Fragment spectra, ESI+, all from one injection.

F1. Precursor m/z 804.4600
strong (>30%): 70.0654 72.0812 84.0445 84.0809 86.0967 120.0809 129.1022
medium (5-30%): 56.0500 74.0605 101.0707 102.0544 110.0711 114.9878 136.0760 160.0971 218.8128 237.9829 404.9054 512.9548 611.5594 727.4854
Fragments with one fitting formula: 120.0809 C8H10N+, 86.0967 C5H12N+, 84.0809 C5H10N+, 72.0812 C4H10N+, 70.0654 C4H8N+. Often a marker: 120.0809 (phenylalanine immonium), 86.0967 (leucine or isoleucine immonium), 84.0809 (lysine or pipecolate immonium); isomers are possible. No confident formula. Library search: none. Elutes at 310 s.

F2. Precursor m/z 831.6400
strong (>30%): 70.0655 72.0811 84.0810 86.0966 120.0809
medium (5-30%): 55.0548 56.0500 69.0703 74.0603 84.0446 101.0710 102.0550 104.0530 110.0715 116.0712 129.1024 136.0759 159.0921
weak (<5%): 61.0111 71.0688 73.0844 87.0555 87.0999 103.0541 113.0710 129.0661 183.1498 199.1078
Fragments with one fitting formula: 120.0809 C8H10N+, 86.0966 C5H12N+, 84.0810 C5H10N+, 72.0811 C4H10N+, 70.0655 C4H8N+. Often a marker: 120.0809 (phenylalanine immonium), 86.0966 (leucine or isoleucine immonium), 84.0810 (lysine or pipecolate immonium); isomers are possible. No confident formula. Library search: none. Elutes at 295 s.

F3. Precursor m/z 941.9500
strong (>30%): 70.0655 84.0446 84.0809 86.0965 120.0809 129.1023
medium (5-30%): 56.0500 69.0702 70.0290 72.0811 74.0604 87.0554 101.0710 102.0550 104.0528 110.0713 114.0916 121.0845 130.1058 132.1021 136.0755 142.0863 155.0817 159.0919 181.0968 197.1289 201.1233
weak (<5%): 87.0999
Fragments with one fitting formula: 129.1023 C6H13N2O+, 120.0809 C8H10N+, 86.0965 C5H12N+, 84.0809 C5H10N+, 70.0655 C4H8N+. Often a marker: 120.0809 (phenylalanine immonium), 86.0965 (leucine or isoleucine immonium), 84.0809 (lysine or pipecolate immonium); isomers are possible. No confident formula. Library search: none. Elutes at 251 s.

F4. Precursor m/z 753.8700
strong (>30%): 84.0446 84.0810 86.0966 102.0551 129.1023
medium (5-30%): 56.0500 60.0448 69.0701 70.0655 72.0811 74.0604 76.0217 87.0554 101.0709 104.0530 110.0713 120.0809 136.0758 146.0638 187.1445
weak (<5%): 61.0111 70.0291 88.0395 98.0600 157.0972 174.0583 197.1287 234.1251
Fragments with one fitting formula: 129.1023 C6H13N2O+, 102.0551 C4H8NO2+, 86.0966 C5H12N+, 84.0810 C5H10N+, 84.0446 C4H6NO+. Often a marker: 86.0966 (leucine or isoleucine immonium), 84.0810 (lysine or pipecolate immonium), 84.0446 (glutamate or glutamine fragment); isomers are possible. No confident formula. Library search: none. Elutes at 239 s.

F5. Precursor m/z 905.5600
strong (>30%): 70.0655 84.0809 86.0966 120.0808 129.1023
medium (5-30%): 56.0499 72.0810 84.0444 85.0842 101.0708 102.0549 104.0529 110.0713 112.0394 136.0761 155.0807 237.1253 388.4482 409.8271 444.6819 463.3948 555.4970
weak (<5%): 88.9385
Fragments with one fitting formula: 129.1023 C6H13N2O+, 120.0808 C8H10N+, 86.0966 C5H12N+, 84.0809 C5H10N+, 70.0655 C4H8N+. Often a marker: 120.0808 (phenylalanine immonium), 86.0966 (leucine or isoleucine immonium), 84.0809 (lysine or pipecolate immonium); isomers are possible. No confident formula. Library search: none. Elutes at 229 s.

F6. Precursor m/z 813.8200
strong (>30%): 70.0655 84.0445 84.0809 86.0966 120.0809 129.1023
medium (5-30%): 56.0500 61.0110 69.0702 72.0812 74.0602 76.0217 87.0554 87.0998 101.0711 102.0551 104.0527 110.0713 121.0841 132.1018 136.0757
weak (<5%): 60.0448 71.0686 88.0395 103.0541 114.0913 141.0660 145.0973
Fragments with one fitting formula: 129.1023 C6H13N2O+, 120.0809 C8H10N+, 86.0966 C5H12N+, 84.0809 C5H10N+, 70.0655 C4H8N+. Often a marker: 120.0809 (phenylalanine immonium), 86.0966 (leucine or isoleucine immonium), 84.0809 (lysine or pipecolate immonium); isomers are possible. No confident formula. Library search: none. Elutes at 252 s.

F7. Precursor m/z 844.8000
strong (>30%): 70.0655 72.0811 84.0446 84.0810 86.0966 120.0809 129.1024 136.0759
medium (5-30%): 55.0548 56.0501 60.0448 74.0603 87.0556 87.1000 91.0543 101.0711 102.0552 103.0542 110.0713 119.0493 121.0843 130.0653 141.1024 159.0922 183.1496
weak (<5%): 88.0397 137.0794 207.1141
Fragments with one fitting formula: 136.0759 C8H10NO+, 120.0809 C8H10N+, 86.0966 C5H12N+, 72.0811 C4H10N+, 70.0655 C4H8N+. Often a marker: 136.0759 (tyrosine immonium), 120.0809 (phenylalanine immonium), 86.0966 (leucine or isoleucine immonium); isomers are possible. No confident formula. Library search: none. Elutes at 301 s.

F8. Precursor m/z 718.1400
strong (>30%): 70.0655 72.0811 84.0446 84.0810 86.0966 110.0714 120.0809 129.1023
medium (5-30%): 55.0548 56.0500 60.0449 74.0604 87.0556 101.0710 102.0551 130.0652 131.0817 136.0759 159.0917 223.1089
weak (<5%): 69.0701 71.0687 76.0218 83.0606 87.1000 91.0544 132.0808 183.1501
Fragments with one fitting formula: 129.1023 C6H13N2O+, 86.0966 C5H12N+, 84.0810 C5H10N+, 84.0446 C4H6NO+, 70.0655 C4H8N+. Often a marker: 86.0966 (leucine or isoleucine immonium), 84.0810 (lysine or pipecolate immonium), 84.0446 (glutamate or glutamine fragment); isomers are possible. No confident formula. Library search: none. Elutes at 272 s.

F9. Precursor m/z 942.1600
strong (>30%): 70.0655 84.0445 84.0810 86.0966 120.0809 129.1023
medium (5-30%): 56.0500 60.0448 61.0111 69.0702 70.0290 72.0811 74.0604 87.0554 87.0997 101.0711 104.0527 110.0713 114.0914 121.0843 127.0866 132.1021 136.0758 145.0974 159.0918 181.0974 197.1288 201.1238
Fragments with one fitting formula: 129.1023 C6H13N2O+, 120.0809 C8H10N+, 86.0966 C5H12N+, 84.0810 C5H10N+, 70.0655 C4H8N+. Often a marker: 120.0809 (phenylalanine immonium), 86.0966 (leucine or isoleucine immonium), 84.0810 (lysine or pipecolate immonium); isomers are possible. No confident formula. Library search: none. Elutes at 250 s.

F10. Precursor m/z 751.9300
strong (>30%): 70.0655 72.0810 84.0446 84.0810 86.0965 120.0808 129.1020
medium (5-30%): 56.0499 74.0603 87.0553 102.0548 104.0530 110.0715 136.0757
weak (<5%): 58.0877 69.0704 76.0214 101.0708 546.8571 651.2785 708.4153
Fragments with one fitting formula: 120.0808 C8H10N+, 86.0965 C5H12N+, 84.0810 C5H10N+, 84.0446 C4H6NO+, 70.0655 C4H8N+. Often a marker: 120.0808 (phenylalanine immonium), 86.0965 (leucine or isoleucine immonium), 84.0810 (lysine or pipecolate immonium); isomers are possible. No confident formula. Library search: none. Elutes at 335 s.

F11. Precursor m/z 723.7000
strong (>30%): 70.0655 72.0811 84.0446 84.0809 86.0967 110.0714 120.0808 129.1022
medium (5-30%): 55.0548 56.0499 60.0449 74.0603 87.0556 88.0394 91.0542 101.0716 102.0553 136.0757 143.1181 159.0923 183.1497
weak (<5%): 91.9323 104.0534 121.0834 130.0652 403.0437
Fragments with one fitting formula: 120.0808 C8H10N+, 86.0967 C5H12N+, 84.0446 C4H6NO+, 72.0811 C4H10N+, 70.0655 C4H8N+. Often a marker: 120.0808 (phenylalanine immonium), 86.0967 (leucine or isoleucine immonium), 84.0446 (glutamate or glutamine fragment); isomers are possible. Tentative formulas, best first: C45H91N2O4+ (94% of fragment height). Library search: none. Elutes at 286 s.

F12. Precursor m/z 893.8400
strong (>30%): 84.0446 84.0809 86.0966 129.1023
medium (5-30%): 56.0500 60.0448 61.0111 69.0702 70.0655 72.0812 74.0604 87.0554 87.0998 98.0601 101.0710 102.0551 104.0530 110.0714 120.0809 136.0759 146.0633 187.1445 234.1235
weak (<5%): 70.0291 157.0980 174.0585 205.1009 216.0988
Fragments with one fitting formula: 129.1023 C6H13N2O+, 86.0966 C5H12N+, 84.0809 C5H10N+, 84.0446 C4H6NO+, 70.0655 C4H8N+. Often a marker: 86.0966 (leucine or isoleucine immonium), 84.0809 (lysine or pipecolate immonium), 84.0446 (glutamate or glutamine fragment); isomers are possible. No confident formula. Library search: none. Elutes at 721 s.

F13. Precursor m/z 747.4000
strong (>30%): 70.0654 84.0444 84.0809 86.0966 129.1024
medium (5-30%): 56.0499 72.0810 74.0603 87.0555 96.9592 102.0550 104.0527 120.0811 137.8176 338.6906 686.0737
Fragments with one fitting formula: 129.1024 C6H13N2O+, 86.0966 C5H12N+, 84.0809 C5H10N+, 84.0444 C4H6NO+, 70.0654 C4H8N+. Often a marker: 86.0966 (leucine or isoleucine immonium), 84.0809 (lysine or pipecolate immonium), 84.0444 (glutamate or glutamine fragment); isomers are possible. Tentative formulas, best first: C46H55N2O7+ (84% of fragment height). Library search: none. Elutes at 241 s.

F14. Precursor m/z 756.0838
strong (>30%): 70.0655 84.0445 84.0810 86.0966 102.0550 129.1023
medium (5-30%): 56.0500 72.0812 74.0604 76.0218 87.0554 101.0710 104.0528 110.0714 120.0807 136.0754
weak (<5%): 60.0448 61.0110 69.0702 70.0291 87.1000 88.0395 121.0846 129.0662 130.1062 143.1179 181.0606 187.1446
Fragments with one fitting formula: 129.1023 C6H13N2O+, 102.0550 C4H8NO2+, 86.0966 C5H12N+, 84.0810 C5H10N+, 84.0445 C4H6NO+. Often a marker: 86.0966 (leucine or isoleucine immonium), 84.0810 (lysine or pipecolate immonium), 84.0445 (glutamate or glutamine fragment); isomers are possible. No confident formula. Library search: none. Elutes at 244 s.

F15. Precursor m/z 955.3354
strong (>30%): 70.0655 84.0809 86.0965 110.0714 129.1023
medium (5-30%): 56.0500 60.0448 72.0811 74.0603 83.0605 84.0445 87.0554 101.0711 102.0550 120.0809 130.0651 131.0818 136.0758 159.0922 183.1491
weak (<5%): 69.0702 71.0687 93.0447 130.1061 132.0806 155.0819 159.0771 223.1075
Fragments with one fitting formula: 129.1023 C6H13N2O+, 110.0714 C5H8N3+, 86.0965 C5H12N+, 84.0809 C5H10N+, 70.0655 C4H8N+. Often a marker: 110.0714 (histidine immonium), 86.0965 (leucine or isoleucine immonium), 84.0809 (lysine or pipecolate immonium); isomers are possible. No confident formula. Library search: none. Elutes at 268 s.

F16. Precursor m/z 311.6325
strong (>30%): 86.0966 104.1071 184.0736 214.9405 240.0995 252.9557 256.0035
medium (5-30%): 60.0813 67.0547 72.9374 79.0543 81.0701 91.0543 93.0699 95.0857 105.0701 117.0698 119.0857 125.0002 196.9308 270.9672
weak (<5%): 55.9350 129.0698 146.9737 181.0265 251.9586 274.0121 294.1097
Fragments with one fitting formula: 104.1071 C5H14NO+, 91.0543 C7H7+, 86.0966 C5H12N+, 79.0543 C6H7+, 67.0547 C5H7+. Often a marker: 104.1071 (choline), 91.0543 (benzyl or tropylium); isomers are possible. No confident formula. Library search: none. Elutes at 363 s.

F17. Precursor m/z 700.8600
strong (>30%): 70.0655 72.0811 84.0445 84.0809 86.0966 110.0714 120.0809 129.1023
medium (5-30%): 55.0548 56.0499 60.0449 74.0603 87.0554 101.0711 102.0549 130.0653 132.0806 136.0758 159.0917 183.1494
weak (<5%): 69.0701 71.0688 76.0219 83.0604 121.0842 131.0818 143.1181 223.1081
Fragments with one fitting formula: 110.0714 C5H8N3+, 86.0966 C5H12N+, 84.0809 C5H10N+, 84.0445 C4H6NO+, 70.0655 C4H8N+. Often a marker: 110.0714 (histidine immonium), 86.0966 (leucine or isoleucine immonium), 84.0809 (lysine or pipecolate immonium); isomers are possible. No confident formula. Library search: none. Elutes at 272 s.

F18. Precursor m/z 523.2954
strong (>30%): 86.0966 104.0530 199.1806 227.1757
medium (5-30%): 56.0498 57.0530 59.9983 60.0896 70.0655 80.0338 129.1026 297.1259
Likely formula C26H42N4O5S ([M+H]+, ion C26H43N4O5S+). Elutes at 217 s.

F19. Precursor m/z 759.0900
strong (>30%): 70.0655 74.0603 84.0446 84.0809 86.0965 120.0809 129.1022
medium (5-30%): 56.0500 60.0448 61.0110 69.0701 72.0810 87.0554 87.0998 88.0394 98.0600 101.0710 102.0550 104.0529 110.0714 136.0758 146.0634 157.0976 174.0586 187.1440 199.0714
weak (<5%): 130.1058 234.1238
Fragments with one fitting formula: 120.0809 C8H10N+, 86.0965 C5H12N+, 84.0809 C5H10N+, 84.0446 C4H6NO+, 74.0603 C3H8NO+. Often a marker: 120.0809 (phenylalanine immonium), 86.0965 (leucine or isoleucine immonium), 84.0809 (lysine or pipecolate immonium); isomers are possible. No confident formula. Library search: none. Elutes at 240 s.

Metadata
Sample origin: Mus musculus
Acquired on: Q Exactive
Preparation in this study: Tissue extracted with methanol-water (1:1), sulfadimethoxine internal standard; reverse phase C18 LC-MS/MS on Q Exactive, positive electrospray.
Extract: methanol-water (1:1)
Material: liver
Method: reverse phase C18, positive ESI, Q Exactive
Project: ABX 3D Mouse Plates 1-16
Keywords: 3DMouse
MassIVE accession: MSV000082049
